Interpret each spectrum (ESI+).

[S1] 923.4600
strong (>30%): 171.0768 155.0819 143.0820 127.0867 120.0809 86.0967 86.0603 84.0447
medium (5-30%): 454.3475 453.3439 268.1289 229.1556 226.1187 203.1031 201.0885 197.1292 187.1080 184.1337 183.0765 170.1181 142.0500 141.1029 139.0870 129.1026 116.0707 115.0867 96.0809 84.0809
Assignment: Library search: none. No confident formula. Low-mass fragments fit 171.0768 C7H11N2O3+, 155.0819 C7H11N2O2+, 143.0820 C6H11N2O2+, 127.0867 C6H11N2O+, 120.0809 C8H10N+, 86.0967 C5H12N+, 86.0603 C4H8NO+, 84.0447 C4H6NO+. Possible markers: 120.0809 (phenylalanine immonium), 86.0967 (leucine or isoleucine immonium), 84.0447 (glutamate or glutamine fragment). RT = 279 s

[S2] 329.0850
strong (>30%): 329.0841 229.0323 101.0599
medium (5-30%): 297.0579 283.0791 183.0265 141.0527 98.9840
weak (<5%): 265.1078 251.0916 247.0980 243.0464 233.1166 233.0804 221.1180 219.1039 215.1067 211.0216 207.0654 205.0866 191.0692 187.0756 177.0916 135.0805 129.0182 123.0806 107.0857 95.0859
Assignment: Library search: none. No confident formula. Low-mass fragments fit 123.0806 C8H11O+, 107.0857 C8H11+, 101.0599 C5H9O2+. RT = 261 s

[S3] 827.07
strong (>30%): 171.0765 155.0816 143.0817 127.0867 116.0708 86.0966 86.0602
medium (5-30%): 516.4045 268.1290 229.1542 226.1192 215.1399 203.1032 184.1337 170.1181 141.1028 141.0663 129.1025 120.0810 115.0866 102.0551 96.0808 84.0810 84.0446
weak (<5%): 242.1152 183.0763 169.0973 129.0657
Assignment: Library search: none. No confident formula. Low-mass fragments fit 171.0765 C7H11N2O3+, 155.0816 C7H11N2O2+, 143.0817 C6H11N2O2+, 127.0867 C6H11N2O+, 120.0810 C8H10N+, 116.0708 C5H10NO2+, 86.0966 C5H12N+, 86.0602 C4H8NO+. Possible markers: 120.0810 (phenylalanine immonium), 86.0966 (leucine or isoleucine immonium). RT = 279 s

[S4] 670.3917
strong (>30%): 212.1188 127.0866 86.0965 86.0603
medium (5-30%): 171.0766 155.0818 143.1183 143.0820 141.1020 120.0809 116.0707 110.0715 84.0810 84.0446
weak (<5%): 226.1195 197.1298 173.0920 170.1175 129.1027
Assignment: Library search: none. No confident formula. Low-mass fragments fit 171.0766 C7H11N2O3+, 155.0818 C7H11N2O2+, 143.0820 C6H11N2O2+, 127.0866 C6H11N2O+, 120.0809 C8H10N+, 86.0965 C5H12N+, 86.0603 C4H8NO+, 84.0810 C5H10N+. Possible markers: 120.0809 (phenylalanine immonium), 86.0965 (leucine or isoleucine immonium), 84.0810 (lysine or pipecolate immonium). RT = 244 s

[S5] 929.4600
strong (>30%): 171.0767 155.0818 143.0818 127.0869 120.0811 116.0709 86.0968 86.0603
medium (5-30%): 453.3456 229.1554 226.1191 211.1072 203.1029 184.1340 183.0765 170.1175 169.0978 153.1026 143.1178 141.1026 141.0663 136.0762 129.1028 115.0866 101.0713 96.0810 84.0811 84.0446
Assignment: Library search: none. No confident formula. Low-mass fragments fit 171.0767 C7H11N2O3+, 155.0818 C7H11N2O2+, 143.0818 C6H11N2O2+, 127.0869 C6H11N2O+, 120.0811 C8H10N+, 116.0709 C5H10NO2+, 86.0968 C5H12N+, 86.0603 C4H8NO+. Possible markers: 120.0811 (phenylalanine immonium), 86.0968 (leucine or isoleucine immonium). RT = 277 s

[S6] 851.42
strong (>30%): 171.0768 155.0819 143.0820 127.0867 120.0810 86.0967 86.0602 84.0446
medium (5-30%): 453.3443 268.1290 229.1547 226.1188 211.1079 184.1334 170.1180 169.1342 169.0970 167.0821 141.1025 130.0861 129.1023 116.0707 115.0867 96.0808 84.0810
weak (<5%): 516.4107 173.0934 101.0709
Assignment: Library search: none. No confident formula. Low-mass fragments fit 171.0768 C7H11N2O3+, 155.0819 C7H11N2O2+, 143.0820 C6H11N2O2+, 127.0867 C6H11N2O+, 120.0810 C8H10N+, 86.0967 C5H12N+, 86.0602 C4H8NO+, 84.0446 C4H6NO+. Possible markers: 120.0810 (phenylalanine immonium), 86.0967 (leucine or isoleucine immonium), 84.0446 (glutamate or glutamine fragment). RT = 278 s

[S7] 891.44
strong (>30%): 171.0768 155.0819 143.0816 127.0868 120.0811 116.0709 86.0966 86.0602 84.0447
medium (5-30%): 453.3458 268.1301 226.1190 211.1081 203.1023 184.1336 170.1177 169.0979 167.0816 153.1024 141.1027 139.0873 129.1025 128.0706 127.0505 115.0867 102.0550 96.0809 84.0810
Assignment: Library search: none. No confident formula. Low-mass fragments fit 171.0768 C7H11N2O3+, 155.0819 C7H11N2O2+, 143.0816 C6H11N2O2+, 127.0868 C6H11N2O+, 116.0709 C5H10NO2+, 86.0966 C5H12N+, 86.0602 C4H8NO+, 84.0447 C4H6NO+. Possible markers: 86.0966 (leucine or isoleucine immonium), 84.0447 (glutamate or glutamine fragment). RT = 277 s

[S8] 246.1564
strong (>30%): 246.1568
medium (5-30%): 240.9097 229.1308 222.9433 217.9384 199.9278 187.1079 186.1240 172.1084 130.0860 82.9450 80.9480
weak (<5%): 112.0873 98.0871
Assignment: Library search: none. No confident formula. Low-mass fragments fit 172.1084 C7H14N3O2+, 112.0873 C5H10N3+. RT = 36 s

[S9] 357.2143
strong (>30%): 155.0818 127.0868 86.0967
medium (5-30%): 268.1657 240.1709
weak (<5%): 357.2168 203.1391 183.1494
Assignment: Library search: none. No confident formula. Low-mass fragments fit 155.0818 C7H11N2O2+, 127.0868 C6H11N2O+, 86.0967 C5H12N+. Possible markers: 86.0967 (leucine or isoleucine immonium). RT = 182 s

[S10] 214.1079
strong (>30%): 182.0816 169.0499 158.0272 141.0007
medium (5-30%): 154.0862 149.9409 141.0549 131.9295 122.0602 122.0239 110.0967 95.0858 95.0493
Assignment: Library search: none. No confident formula. Low-mass fragments fit 169.0499 C8H9O4+, 154.0862 C8H12NO2+, 141.0549 C7H9O3+, 122.0602 C7H8NO+, 110.0967 C7H12N+, 95.0858 C7H11+, 95.0493 C6H7O+. RT = 179 s

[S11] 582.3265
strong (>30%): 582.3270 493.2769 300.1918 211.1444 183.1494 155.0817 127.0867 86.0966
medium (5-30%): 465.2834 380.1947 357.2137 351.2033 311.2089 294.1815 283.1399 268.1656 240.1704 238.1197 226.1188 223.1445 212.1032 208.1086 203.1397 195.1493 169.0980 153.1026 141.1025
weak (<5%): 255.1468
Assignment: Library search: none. No confident formula. Low-mass fragments fit 155.0817 C7H11N2O2+, 153.1026 C8H13N2O+, 141.1025 C7H13N2O+, 127.0867 C6H11N2O+, 86.0966 C5H12N+. Possible markers: 86.0966 (leucine or isoleucine immonium). RT = 223 s

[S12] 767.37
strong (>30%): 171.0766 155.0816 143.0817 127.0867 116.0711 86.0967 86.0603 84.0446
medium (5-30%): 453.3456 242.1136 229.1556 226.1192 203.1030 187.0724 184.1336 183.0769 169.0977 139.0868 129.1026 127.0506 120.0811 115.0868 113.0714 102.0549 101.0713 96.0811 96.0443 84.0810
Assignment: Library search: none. No confident formula. Low-mass fragments fit 171.0766 C7H11N2O3+, 155.0816 C7H11N2O2+, 143.0817 C6H11N2O2+, 127.0867 C6H11N2O+, 116.0711 C5H10NO2+, 86.0967 C5H12N+, 86.0603 C4H8NO+, 84.0446 C4H6NO+. Possible markers: 86.0967 (leucine or isoleucine immonium), 84.0446 (glutamate or glutamine fragment). RT = 278 s

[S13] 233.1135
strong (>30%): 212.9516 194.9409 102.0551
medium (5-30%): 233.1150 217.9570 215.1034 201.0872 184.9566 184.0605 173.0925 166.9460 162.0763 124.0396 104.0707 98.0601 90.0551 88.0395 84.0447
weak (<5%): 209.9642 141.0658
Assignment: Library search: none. No confident formula. Low-mass fragments fit 173.0925 C7H13N2O3+, 162.0763 C6H12NO4+, 104.0707 C4H10NO2+, 102.0551 C4H8NO2+, 98.0601 C5H8NO+, 90.0551 C3H8NO2+, 88.0395 C3H6NO2+, 84.0447 C4H6NO+. RT = 65 s

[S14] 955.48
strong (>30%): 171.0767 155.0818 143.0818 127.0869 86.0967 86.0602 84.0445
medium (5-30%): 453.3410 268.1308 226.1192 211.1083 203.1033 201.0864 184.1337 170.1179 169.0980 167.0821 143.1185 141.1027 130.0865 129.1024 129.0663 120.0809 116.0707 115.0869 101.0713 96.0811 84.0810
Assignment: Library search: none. No confident formula. Low-mass fragments fit 171.0767 C7H11N2O3+, 155.0818 C7H11N2O2+, 143.0818 C6H11N2O2+, 127.0869 C6H11N2O+, 116.0707 C5H10NO2+, 86.0967 C5H12N+, 86.0602 C4H8NO+, 84.0445 C4H6NO+. Possible markers: 86.0967 (leucine or isoleucine immonium), 84.0445 (glutamate or glutamine fragment). RT = 278 s

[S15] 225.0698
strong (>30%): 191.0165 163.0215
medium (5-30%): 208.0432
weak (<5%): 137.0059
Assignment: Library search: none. No confident formula. RT = 158 s

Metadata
Source given for the study: environmental samples
Acquired on: Q Exactive
Study design: Untargeted LC-MS/MS of solid-phase extracted dissolved organic matter from coral reef waters around Moorea. Samples include reef and mesocosm incubation waters with corals and algae, plus process blanks.
This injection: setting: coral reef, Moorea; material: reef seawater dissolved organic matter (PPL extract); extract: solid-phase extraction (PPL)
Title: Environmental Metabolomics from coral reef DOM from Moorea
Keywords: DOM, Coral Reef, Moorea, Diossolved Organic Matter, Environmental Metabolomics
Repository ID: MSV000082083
